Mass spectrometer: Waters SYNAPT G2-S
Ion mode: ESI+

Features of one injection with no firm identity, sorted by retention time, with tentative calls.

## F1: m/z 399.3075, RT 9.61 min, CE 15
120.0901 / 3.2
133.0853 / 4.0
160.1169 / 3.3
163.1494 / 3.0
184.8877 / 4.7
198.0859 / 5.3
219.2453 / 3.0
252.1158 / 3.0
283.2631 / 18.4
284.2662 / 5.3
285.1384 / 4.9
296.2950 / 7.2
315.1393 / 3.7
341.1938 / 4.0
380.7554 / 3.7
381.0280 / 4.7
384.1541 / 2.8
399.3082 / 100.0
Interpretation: Fragments with one fitting formula: 163.1494 C12H19+. The spectrum may be mixed.

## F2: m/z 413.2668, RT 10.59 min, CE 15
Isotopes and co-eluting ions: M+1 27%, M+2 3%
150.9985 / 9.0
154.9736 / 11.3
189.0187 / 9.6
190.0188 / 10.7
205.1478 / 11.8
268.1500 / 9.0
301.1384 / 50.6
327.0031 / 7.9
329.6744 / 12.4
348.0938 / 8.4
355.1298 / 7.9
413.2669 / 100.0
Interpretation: Composition C24H38NaO4+; not identified further.

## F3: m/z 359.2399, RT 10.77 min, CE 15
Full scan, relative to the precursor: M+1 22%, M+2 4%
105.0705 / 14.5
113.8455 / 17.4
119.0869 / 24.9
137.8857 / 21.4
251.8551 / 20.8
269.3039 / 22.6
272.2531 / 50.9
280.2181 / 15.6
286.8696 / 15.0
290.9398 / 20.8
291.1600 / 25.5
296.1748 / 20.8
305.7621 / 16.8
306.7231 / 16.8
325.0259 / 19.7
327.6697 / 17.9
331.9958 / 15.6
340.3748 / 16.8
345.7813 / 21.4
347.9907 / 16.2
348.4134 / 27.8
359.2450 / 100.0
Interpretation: Fragments with one fitting formula: 119.0869 C9H11+, 105.0705 C8H9+.

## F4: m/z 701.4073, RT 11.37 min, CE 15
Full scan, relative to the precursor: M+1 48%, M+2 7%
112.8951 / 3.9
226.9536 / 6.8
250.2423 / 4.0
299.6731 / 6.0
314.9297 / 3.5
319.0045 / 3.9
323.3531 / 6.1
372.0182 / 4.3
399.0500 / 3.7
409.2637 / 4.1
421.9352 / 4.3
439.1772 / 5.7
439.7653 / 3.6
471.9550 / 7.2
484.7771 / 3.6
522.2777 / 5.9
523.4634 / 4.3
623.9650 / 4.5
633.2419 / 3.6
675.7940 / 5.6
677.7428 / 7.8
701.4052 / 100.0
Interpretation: Tentative composition C42H63KO4P+. This ion alone may not settle the call.

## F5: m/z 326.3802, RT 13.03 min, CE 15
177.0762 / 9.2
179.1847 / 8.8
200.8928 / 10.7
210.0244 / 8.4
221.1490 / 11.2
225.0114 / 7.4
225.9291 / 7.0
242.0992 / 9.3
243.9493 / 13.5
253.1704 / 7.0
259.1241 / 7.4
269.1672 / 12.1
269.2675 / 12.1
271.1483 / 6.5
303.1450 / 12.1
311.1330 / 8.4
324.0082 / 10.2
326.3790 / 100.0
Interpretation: Tentative composition C22H48N+. This scan alone may not settle the call. The spectrum may be mixed.

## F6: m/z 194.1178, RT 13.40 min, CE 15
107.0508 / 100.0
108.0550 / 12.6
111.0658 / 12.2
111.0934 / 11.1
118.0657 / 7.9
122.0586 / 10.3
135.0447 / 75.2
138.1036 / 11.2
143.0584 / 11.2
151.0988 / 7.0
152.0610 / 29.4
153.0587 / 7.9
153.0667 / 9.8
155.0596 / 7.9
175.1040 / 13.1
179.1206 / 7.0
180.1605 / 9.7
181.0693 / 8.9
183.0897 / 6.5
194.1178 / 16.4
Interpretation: Tentative composition C11H16NO2+. Some main peaks are unassigned, so the spectrum may be mixed. The spectrum may be mixed.

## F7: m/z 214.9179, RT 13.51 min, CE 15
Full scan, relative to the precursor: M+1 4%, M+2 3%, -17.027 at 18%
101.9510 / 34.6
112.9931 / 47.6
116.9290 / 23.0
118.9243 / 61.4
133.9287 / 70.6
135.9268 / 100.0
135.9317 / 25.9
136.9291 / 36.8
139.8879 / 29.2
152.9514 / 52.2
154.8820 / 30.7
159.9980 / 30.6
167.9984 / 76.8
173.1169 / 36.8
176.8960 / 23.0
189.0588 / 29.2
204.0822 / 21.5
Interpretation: Likely inorganic or metal-containing ion. This scan alone may not settle the call. Confidence 0.78.

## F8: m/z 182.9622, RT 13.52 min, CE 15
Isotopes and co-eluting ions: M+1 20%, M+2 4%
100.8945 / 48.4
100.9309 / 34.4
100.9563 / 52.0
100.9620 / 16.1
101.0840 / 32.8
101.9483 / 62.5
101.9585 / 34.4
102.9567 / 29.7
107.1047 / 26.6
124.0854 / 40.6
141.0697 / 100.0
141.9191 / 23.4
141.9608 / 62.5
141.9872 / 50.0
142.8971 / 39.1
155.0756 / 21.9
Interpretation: Likely inorganic or metal-containing ion. This scan alone may not settle the call. Confidence 0.78.

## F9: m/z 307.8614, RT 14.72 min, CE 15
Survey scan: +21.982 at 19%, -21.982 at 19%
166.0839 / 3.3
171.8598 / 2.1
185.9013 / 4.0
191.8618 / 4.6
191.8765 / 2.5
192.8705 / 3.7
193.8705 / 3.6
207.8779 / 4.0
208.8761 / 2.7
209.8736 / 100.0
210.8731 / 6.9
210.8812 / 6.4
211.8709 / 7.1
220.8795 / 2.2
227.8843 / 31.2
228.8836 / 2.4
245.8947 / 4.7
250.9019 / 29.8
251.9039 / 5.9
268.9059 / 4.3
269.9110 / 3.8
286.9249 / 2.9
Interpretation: Likely inorganic or metal-containing ion. This scan alone may not settle the call. Confidence 0.78.

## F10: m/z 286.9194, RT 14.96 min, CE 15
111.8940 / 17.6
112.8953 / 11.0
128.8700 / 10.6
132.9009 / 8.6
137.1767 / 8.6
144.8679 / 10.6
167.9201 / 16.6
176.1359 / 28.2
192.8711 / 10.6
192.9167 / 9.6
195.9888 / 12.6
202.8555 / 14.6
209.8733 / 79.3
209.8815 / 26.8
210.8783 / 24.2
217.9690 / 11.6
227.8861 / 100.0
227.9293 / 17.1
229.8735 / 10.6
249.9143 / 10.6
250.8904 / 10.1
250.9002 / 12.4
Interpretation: Unassigned. The spectrum may be mixed.
